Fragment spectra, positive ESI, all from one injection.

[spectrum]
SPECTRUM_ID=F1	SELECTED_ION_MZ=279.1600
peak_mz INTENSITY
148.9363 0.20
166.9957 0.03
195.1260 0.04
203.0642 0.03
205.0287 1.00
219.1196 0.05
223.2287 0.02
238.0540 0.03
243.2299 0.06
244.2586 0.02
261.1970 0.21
The ion is C16H23O4+. A better scan would help confirm this. Some main peaks are unassigned, so the spectrum may be mixed. RT = 966 s

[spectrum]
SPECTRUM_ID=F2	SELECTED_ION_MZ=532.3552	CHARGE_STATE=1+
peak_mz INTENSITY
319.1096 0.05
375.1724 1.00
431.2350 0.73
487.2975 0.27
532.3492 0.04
Precursor loses C2H7N to 487.2975. Formula candidates: C31H51NO4P+ 0.23. RT = 968 s

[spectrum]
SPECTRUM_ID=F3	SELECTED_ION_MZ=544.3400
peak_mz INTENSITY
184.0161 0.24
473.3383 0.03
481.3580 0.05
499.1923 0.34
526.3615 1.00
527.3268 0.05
The ion is C28H51NO7P+. A better scan would help confirm this. Some main peaks are unassigned, so the spectrum may be mixed. RT = 980 s

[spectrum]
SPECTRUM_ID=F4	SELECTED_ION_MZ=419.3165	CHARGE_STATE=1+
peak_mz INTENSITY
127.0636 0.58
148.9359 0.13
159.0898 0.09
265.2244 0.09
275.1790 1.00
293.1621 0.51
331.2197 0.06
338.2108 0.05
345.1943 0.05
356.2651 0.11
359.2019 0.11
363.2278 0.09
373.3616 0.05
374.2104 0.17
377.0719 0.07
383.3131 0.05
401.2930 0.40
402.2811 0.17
Ion formula probably C26H43O4+. A better scan would help confirm this. Some main peaks are unassigned, so the spectrum may be mixed. RT = 985 s

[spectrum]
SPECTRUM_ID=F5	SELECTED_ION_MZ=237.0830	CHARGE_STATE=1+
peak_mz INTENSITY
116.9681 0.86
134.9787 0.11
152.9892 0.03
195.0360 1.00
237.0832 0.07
Likely calcium adduct ion: CaC8H21O3S+. (p = 0.93). RT = 989 s

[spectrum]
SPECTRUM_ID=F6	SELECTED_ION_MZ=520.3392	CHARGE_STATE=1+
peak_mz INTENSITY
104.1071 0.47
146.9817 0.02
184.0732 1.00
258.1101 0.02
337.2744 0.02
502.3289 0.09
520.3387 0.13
C26H51NO7P+; most likely C26H50NO7P as [M+H]+. No structure assigned. Class: Glycerophospholipids. (p = 0.97). RT = 990 s.
Peak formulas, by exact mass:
  104.1071 C5H14NO+
  184.0732 C5H15NO4P+
  502.3289 C26H49NO6P+ (H2O lost)
  520.3387 C26H51NO7P+ (precursor)

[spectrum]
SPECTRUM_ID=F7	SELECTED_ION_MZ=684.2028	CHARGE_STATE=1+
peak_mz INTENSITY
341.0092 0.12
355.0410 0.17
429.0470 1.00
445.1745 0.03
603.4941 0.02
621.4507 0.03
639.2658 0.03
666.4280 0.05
Reads as siloxane background ion. A better scan would help confirm this. (p = 0.93). RT = 993 s

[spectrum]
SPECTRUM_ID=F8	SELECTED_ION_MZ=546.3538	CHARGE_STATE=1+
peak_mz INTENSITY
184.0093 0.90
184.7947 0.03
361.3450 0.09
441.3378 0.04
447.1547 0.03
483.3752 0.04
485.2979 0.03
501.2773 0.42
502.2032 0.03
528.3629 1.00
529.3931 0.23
The ion is C28H53NO7P+. A better scan would help confirm this. Some main peaks are unassigned, so the spectrum may be mixed. RT = 997 s

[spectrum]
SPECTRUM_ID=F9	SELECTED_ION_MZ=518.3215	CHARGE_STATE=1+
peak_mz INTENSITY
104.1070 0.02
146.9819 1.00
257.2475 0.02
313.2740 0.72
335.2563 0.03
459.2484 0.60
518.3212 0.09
C24H50NNaO7P+; most likely C24H50NO7P as [M+Na]+. No structure assigned. Class: Glycerophospholipids. (p = 1.00). RT = 1006 s.
Peak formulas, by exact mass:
  146.9819 C2H5NaO4P+
  313.2740 C19H37O3+
  459.2484 C21H41NaO7P+ (C3H9N lost)
  518.3212 C24H50NNaO7P+ (precursor)

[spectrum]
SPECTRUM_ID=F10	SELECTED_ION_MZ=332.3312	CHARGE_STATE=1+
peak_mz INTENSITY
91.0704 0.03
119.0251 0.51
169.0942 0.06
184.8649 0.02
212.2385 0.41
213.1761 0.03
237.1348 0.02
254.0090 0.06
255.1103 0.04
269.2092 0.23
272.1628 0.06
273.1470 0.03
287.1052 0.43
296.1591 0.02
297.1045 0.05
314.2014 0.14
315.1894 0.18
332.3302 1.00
Ion formula probably C23H42N+. Some main peaks are unassigned, so the spectrum may be mixed. RT = 1009 s

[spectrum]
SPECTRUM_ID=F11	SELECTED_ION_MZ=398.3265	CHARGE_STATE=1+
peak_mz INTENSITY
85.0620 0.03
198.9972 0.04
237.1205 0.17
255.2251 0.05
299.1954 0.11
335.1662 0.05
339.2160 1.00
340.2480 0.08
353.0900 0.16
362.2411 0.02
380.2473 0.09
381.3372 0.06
The ion is C23H44NO4+. A better scan would help confirm this. Some main peaks are unassigned, so the spectrum may be mixed. RT = 1010 s

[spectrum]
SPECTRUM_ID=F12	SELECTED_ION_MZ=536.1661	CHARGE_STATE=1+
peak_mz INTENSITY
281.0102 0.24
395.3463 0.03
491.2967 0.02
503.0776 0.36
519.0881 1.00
Reads as siloxane background ion. A better scan would help confirm this. (p = 0.93). RT = 1017 s

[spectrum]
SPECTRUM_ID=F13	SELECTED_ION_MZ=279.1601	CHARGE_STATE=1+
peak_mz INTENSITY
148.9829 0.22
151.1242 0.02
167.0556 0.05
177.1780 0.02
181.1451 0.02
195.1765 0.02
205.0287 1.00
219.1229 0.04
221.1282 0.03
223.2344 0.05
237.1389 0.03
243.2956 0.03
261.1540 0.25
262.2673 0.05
Ion formula probably C16H23O4+. A better scan would help confirm this. Some main peaks are unassigned, so the spectrum may be mixed. RT = 1028 s

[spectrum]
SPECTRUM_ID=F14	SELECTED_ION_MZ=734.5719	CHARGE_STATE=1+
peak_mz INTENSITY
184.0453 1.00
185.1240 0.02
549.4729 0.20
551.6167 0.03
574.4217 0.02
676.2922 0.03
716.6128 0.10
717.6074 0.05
Ion formula probably C40H81NO8P+. A better scan would help confirm this. RT = 1029 s

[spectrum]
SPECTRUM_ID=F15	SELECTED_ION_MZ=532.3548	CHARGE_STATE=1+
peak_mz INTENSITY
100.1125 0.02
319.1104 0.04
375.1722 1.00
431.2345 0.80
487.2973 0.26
Precursor loses C2H7N to 487.2973. Formula candidates: C31H51NO4P+ 0.34. RT = 1030 s

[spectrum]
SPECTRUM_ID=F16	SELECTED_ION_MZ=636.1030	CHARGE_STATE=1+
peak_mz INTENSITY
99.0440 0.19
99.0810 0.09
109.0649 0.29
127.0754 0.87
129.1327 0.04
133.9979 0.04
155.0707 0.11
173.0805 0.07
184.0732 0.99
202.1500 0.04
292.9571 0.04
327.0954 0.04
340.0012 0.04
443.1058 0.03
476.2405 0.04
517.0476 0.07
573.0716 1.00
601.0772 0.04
Fragments with one fitting formula: 155.0707 C8H11O3+, 127.0754 C7H11O2+, 109.0649 C7H9O+, 99.0810 C6H11O+. RT = 1032 s

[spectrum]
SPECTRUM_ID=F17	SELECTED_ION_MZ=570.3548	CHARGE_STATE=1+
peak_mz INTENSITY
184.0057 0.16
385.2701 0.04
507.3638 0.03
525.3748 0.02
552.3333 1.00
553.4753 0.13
The ion is C30H53NO7P+. A better scan would help confirm this. Some main peaks are unassigned, so the spectrum may be mixed. RT = 1042 s

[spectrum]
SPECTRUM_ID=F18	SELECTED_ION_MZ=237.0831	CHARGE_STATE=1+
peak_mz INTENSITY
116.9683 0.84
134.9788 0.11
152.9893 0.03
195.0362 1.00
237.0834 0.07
Likely calcium adduct ion: CaC8H21O3S+. (p = 0.93). RT = 1051 s

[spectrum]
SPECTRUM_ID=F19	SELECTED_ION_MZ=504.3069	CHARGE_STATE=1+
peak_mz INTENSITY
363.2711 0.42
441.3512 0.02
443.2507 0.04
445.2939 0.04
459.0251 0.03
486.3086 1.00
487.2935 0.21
The ion is C25H47NO7P+. A better scan would help confirm this. Some main peaks are unassigned, so the spectrum may be mixed. RT = 1055 s

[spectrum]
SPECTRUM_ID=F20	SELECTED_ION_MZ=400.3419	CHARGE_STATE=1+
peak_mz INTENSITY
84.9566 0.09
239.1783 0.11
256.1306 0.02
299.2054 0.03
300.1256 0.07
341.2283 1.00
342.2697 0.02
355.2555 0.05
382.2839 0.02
The ion is C23H46NO4+. A better scan would help confirm this. Some main peaks are unassigned, so the spectrum may be mixed. RT = 1063 s

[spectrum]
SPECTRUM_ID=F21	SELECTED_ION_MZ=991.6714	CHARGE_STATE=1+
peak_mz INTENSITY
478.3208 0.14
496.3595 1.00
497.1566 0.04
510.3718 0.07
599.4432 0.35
The ion is C48H101N2O14P2+. A better scan would help confirm this. (p = 0.96). RT = 1067 s.
Peak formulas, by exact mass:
  478.3208 C24H50NO4P2+

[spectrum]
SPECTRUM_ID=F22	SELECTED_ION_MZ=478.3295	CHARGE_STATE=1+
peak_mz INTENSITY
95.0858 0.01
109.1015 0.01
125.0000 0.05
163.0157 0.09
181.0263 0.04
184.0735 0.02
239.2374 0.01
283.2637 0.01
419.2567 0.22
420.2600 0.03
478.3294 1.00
Probably LPC O-16:2, C24H48NO6P, as [M+H]+. (p = 0.74). RT = 1067 s.
Peak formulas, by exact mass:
  125.0000 C2H6O4P+
  163.0157 C5H8O4P+
  181.0263 C5H10O5P+
  184.0735 C5H15NO4P+
  239.2374 C16H31O+
  283.2637 C18H35O2+
  419.2567 C21H40O6P+ (C3H9N lost)
  478.3294 C24H49NO6P+ (precursor)

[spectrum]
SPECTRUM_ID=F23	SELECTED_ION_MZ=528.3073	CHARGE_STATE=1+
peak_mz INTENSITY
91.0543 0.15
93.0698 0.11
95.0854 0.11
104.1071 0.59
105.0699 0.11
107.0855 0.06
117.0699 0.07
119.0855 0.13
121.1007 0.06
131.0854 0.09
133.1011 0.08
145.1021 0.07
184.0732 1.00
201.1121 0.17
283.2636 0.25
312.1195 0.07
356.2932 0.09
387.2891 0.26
Ion formula probably C27H47NO7P+. The call may need more than this one scan. (p = 0.52). RT = 1077 s.
Peak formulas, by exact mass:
  91.0543 C7H7+
  93.0698 C7H9+
  95.0854 C7H11+
  104.1071 C5H14NO+
  105.0699 C8H9+
  107.0855 C8H11+
  117.0699 C9H9+
  119.0855 C9H11+
  121.1007 C9H13+
  131.0854 C10H11+
  133.1011 C10H13+
  145.1021 C11H13+
  184.0732 C5H15NO4P+
  201.1121 C10H17O4+
  283.2636 C18H35O2+
  312.1195 C11H23NO7P+
  356.2932 C24H38NO+
  387.2891 C25H39O3+

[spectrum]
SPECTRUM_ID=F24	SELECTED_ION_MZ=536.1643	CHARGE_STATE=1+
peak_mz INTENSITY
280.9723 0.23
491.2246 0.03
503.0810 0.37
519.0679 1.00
Reads as siloxane background ion. A better scan would help confirm this. (p = 0.93). RT = 1086 s

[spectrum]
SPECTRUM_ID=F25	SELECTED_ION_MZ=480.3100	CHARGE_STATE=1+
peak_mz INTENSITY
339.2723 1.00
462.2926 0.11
Ion formula probably C23H47NO7P+. A better scan would help confirm this. RT = 1088 s

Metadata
Organism: Mus musculus
Instrument: LTQ Orbitrap Velos
Run details: time: 4 days; material: lung; treatment: mock infection (PBS); method: lipidomics LC-MS/MS positive mode, LTQ Orbitrap Velos
Data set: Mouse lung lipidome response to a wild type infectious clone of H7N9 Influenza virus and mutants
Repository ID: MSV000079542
